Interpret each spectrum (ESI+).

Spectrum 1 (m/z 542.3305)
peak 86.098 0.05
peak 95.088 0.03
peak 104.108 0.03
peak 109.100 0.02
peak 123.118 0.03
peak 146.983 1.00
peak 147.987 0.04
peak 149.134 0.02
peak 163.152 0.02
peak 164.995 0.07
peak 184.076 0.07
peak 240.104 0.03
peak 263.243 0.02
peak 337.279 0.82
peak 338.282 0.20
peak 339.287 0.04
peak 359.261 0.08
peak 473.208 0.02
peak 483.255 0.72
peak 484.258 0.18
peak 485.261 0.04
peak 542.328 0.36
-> Ion C26H50NNaO7P+, likely [M+Na]+ of C26H50NO7P; structure open. Likely class: Glycerophospholipids. Estimated probability 1.00. Retention 403 s.
Fragment ions: 542.328: precursor; 359.261: C23H35O3+; 184.076: C12H10NO+

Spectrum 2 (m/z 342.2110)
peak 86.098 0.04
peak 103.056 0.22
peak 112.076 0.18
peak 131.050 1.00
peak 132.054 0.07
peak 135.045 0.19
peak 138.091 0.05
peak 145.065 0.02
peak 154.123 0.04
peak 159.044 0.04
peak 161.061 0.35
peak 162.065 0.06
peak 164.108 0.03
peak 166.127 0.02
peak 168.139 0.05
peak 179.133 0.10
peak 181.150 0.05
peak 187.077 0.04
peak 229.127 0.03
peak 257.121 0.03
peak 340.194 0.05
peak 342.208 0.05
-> Tentative composition C21H28NO3+. Likely class: Benzodioxoles. This scan alone may not settle the call. Estimated probability 0.90. Retention 427 s.
Fragment ions: 342.208: precursor; 168.139: C10H18NO+; 161.061: C10H9O2+; 159.044: C10H7O2+; 138.091: C8H12NO+; 135.045: C8H7O2+; 131.050: C9H7O+; 112.076: C6H10NO+; 86.098: C5H12N+

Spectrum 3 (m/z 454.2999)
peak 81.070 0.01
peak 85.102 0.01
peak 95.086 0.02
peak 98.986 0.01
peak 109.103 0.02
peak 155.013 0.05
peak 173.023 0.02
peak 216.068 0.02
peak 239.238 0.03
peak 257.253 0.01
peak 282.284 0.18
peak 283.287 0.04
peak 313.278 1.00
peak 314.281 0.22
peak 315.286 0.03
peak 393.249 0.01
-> Ion formula C21H45NO7P+; adduct and structure open. Some main peaks are unassigned, so the spectrum may be mixed. Retention 419 s.

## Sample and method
Source given for the study: food metagenome
Instrument: maXis
Preparation in this study: Standard ethanol extraction; C18 reversed-phase UHPLC on a Bruker maXis Impact, positive-mode LC-MS/MS.
Sample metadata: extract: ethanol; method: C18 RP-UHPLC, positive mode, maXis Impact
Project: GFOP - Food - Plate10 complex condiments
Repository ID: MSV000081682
